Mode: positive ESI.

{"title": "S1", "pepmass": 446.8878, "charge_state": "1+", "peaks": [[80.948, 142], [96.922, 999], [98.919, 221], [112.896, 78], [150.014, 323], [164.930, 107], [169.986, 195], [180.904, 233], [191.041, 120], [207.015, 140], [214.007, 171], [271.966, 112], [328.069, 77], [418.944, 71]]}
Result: Reads as inorganic or metal-containing ion. Estimated probability 0.80. RT = 0.6 min

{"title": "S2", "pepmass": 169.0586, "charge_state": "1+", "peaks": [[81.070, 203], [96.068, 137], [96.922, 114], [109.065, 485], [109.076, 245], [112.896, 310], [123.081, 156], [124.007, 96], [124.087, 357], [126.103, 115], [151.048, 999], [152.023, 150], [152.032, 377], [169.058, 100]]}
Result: C5H10N2NaO3+; most likely C5H10N2O3 as [M+Na]+. No structure assigned. Some main peaks are unassigned, so the spectrum may be mixed. RT = 0.7 min

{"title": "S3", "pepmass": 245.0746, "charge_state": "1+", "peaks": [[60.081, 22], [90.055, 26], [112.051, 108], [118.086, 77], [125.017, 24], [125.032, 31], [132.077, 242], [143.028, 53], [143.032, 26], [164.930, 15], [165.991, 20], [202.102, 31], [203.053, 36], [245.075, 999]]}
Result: The ion is C7H14N2NaO6+. Another ion of the same compound would help confirm this. RT = 0.7 min

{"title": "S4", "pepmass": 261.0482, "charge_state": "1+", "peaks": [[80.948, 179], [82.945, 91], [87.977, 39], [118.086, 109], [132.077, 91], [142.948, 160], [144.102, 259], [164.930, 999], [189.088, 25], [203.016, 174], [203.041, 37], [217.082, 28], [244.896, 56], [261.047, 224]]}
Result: Not annotated. RT = 0.7 min

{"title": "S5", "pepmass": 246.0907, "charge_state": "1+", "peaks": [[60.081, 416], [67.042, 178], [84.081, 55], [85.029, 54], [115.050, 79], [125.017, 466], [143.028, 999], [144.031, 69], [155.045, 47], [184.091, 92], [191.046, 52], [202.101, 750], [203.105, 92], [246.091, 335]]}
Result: C9H16N3O3S+; most likely C9H16N3O3S as [M]+. No structure assigned. Estimated probability 0.71. RT = 0.7 min.
Peak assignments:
60.081 C3H10N+ (C6H6N2O3S lost)
84.081 C5H10N+ (C4H6N2O3S lost)
85.029 C4H5O2+ (C5H11N3OS lost)
115.050 C4H7N2O2+ (C5H9NOS lost)
125.017 C5H5N2S+ (C4H11NO3 lost)
143.028 C5H7N2OS+ (C4H9NO2 lost)
155.045 C6H7N2O3+ (C3H9NS lost)
184.091 C8H14N3S+ (CH2O3 lost)
202.101 C8H16N3OS+ (CO2 lost)
246.091 C9H16N3O3S+ precursor

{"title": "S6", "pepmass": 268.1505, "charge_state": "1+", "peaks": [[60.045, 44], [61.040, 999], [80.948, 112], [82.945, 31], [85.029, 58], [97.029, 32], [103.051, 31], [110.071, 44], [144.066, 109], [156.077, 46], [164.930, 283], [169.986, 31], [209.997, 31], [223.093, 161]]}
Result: Mass differences fit C2H7N to 223.093. Fragments with one fitting formula: 144.066 C6H10NO3+, 85.029 C4H5O2+. Tentative formulas, best first: C9H22N3O6+, score 0.18. RT = 0.7 min

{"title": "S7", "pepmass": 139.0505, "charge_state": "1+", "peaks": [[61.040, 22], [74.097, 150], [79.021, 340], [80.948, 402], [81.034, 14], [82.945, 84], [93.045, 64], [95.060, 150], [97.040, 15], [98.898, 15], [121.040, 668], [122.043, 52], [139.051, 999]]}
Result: [M+H]+ of C6H6N2O2, probably Urocanic acid, O=C(O)C=Cc1cnc[nH]1. RT = 0.7 min

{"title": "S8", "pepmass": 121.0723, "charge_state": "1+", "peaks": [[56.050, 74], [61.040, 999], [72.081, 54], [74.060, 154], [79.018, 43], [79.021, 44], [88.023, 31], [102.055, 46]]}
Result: Tentative composition C2H9N4O2+. A better scan would help confirm this. Estimated probability 0.88. RT = 0.7 min

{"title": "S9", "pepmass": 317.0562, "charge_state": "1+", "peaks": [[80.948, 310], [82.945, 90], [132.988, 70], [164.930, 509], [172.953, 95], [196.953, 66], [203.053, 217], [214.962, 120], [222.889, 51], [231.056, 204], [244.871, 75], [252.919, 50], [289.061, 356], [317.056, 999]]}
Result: Mass differences fit CO to 289.061, C3H2O3 to 231.056. RT = 0.7 min

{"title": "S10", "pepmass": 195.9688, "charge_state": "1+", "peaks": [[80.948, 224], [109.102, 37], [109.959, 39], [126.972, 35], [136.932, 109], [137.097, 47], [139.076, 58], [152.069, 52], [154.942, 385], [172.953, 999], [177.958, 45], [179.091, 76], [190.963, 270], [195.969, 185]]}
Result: Reads as inorganic or metal-containing ion. Estimated probability 0.80. RT = 0.8 min

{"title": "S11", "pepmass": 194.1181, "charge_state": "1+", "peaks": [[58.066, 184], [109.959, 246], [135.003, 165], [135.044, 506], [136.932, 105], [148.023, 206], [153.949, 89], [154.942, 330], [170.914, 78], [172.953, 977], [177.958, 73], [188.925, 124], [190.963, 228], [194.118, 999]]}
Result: The ion is C11H16NO2+. A better scan would help confirm this. Some main peaks are unassigned, so the spectrum may be mixed. RT = 0.8 min

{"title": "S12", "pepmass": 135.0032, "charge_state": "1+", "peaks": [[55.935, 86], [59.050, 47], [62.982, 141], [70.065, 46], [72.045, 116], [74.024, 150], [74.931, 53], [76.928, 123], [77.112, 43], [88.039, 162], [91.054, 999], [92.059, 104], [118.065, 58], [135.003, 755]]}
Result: Unassigned. RT = 0.8 min

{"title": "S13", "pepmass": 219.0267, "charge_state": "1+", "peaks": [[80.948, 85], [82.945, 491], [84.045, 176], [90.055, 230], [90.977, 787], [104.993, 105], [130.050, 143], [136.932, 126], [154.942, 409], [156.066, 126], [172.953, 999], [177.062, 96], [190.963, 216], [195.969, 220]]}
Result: Reads as inorganic or metal-containing ion. Estimated probability 0.80. RT = 0.8 min

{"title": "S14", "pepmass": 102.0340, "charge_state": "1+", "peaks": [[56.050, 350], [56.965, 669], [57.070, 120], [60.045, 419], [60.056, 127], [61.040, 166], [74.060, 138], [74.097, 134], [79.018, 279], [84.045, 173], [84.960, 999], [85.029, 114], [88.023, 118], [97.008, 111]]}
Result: Unknown. RT = 0.8 min

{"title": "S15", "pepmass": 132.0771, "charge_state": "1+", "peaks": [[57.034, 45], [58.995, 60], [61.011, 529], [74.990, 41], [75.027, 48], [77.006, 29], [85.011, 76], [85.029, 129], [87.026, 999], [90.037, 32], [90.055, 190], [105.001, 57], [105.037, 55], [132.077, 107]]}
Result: The ion is C4H10N3O2+. Some main peaks are unassigned, so the spectrum may be mixed. RT = 0.8 min

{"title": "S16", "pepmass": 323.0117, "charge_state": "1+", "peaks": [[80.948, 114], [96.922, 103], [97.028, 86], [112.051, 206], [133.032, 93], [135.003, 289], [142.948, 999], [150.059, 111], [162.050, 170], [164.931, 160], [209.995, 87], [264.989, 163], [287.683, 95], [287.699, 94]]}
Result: Reads as inorganic or metal-containing ion. A better scan would help confirm this. Estimated probability 0.78. RT = 0.8 min

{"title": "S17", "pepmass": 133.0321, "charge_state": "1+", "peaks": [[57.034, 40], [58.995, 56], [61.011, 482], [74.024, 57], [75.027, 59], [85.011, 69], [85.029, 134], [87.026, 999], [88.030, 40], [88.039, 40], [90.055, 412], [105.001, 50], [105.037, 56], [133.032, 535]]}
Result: Tentatively 3-methylsulfanyloxolan-2-one, CSC1CCOC1=O (C5H8O2S, [M+H]+). Estimated probability 0.56. RT = 0.9 min.
Possible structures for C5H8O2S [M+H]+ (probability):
3-methylsulfanyloxolan-2-one, CSC1CCOC1=O, p=0.56
something else, p=0.44
Peak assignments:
58.995 C2H3S+ (C3H6O2 lost)
61.011 C2H5S+ (C3H4O2 lost)
75.027 C3H7S+ (C2H2O2 lost)
85.011 C4H5S+ (CH4O2 lost)
85.029 C4H5O2+ (CH4S lost)
87.026 C4H7S+ (CH2O2 lost)
105.001 C3H5O2S+ (C2H4 lost)
105.037 C4H9OS+ (CO lost)
133.032 C5H9O2S+ precursor

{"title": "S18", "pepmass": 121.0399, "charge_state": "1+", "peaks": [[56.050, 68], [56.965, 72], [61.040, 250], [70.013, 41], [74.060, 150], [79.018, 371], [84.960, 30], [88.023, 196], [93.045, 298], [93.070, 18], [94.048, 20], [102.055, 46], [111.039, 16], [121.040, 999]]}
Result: Tentative composition C6H5N2O+. RT = 0.9 min

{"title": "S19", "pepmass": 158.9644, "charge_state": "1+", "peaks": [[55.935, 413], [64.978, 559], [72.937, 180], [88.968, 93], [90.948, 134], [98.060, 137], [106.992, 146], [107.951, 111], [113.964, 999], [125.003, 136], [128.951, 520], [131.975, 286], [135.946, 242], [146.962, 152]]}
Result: Reads as inorganic or metal-containing ion. Estimated probability 0.80. RT = 0.9 min

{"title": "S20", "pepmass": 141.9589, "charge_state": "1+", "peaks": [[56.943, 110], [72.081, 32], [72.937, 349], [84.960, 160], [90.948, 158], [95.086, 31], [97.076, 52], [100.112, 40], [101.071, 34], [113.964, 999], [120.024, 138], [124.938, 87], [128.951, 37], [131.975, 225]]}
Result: Reads as inorganic or metal-containing ion. Estimated probability 0.80. RT = 0.9 min

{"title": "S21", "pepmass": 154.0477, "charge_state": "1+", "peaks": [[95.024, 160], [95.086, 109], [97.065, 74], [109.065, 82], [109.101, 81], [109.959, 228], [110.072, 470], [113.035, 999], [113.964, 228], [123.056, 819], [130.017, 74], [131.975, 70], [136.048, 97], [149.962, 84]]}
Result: Fragments with one fitting formula: 113.035 C4H5N2O2+, 95.024 C4H3N2O+. RT = 0.9 min

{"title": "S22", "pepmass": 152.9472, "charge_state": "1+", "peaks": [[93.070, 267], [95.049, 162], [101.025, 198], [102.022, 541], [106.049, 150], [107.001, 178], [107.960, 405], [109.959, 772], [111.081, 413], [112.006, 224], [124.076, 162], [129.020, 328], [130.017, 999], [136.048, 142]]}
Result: Unassigned. RT = 0.9 min

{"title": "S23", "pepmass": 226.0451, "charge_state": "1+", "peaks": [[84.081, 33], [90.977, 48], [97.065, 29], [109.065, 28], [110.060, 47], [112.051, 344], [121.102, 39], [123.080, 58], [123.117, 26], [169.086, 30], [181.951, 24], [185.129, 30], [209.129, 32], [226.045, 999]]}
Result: Fragments with one fitting formula: 112.051 C4H6N3O+. RT = 1.0 min

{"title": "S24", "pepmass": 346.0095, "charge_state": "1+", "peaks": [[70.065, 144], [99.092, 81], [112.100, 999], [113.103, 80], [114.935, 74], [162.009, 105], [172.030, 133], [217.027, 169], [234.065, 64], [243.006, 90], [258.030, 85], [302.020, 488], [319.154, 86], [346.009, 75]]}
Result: Mass differences fit CO2 to 302.020. Fragments with one fitting formula: 99.092 C5H11N2+, 70.065 C4H8N+. RT = 1.0 min

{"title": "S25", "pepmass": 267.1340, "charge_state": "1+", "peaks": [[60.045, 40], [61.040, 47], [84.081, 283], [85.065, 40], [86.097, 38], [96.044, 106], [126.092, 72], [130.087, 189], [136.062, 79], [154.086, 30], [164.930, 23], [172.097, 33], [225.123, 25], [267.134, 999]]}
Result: C13H19N2O4+; most likely C13H18N2O4 as [M+H]+. No structure assigned. Class: Carboxylic acids and derivatives. Estimated probability 0.70. RT = 1.0 min.
Possible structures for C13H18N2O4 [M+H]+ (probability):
CC(=O)NC(CCCCn1ccc(=O)cc1)C(=O)O (in silico), p=0.12
CC(=O)NC(CCCC[n+]1cccc(O)c1)C(=O)[O-] (in silico), p=0.03
something else, p=0.85
Peak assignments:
60.045 C2H6NO+
84.081 C5H10N+ (C8H9NO4 lost)
85.065 C5H9O+ (C8H10N2O3 lost)
86.097 C5H12N+ (C8H7NO4 lost)
96.044 C5H6NO+ (C8H13NO3 lost)
126.092 C7H12NO+ (C6H7NO3 lost)
130.087 C6H12NO2+ (C7H7NO2 lost)
154.086 C8H12NO2+ (C5H7NO2 lost)
172.097 C8H14NO3+ (C5H5NO lost)
225.123 C11H17N2O3+ (C2H2O lost)
267.134 C13H19N2O4+ precursor

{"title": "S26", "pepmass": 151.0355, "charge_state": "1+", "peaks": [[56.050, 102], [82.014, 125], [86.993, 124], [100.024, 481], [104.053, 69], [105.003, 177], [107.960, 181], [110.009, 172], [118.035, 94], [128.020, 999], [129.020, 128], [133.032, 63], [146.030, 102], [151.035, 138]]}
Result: Probably not a sample metabolite as such: magnesium adduct ion, MgC5H7N2O2+. Estimated probability 0.79. RT = 1.0 min

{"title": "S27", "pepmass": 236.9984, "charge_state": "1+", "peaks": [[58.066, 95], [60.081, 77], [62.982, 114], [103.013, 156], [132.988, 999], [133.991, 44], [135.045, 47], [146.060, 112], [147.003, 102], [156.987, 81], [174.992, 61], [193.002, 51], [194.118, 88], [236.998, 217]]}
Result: Reads as inorganic or metal-containing ion. Estimated probability 0.80. RT = 1.0 min

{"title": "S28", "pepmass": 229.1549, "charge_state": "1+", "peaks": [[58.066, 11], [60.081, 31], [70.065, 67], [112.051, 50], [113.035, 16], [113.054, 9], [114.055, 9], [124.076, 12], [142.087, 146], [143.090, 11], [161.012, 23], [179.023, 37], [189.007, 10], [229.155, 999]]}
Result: Tentative composition C11H21N2O3+. Class: Carboxylic acids and derivatives. Estimated probability 0.90. RT = 1.0 min.
Possible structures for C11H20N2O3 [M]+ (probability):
Tmap, CC(C(=O)N1CCCC1C(=O)[O-])[N+](C)(C)C, p=0.30
something else, p=0.70
Peak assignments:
58.066 C3H8N+ (C8H13NO3 lost)
60.081 C3H10N+ (C8H11NO3 lost)
70.065 C4H8N+ (C7H13NO3 lost)
113.035 C4H5N2O2+ (C7H16O lost)
124.076 C7H10NO+ (C4H11NO2 lost)
142.087 C7H12NO2+ (C4H9NO lost)
229.155 C11H21N2O3+ precursor

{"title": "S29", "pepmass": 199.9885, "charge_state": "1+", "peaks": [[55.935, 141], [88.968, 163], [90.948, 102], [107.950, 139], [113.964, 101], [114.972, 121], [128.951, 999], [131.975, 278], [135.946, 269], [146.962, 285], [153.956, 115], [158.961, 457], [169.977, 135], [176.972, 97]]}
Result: Reads as inorganic or metal-containing ion. Estimated probability 0.80. RT = 1.0 min

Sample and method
Source: Rattus norvegicus
Mass spectrometer: Q Exactive
Sex: male
Time: baseline
Study: Nicotine Feeding Response Metabolomics
Keywords: nicotine, untargetted metabolomics
Accession: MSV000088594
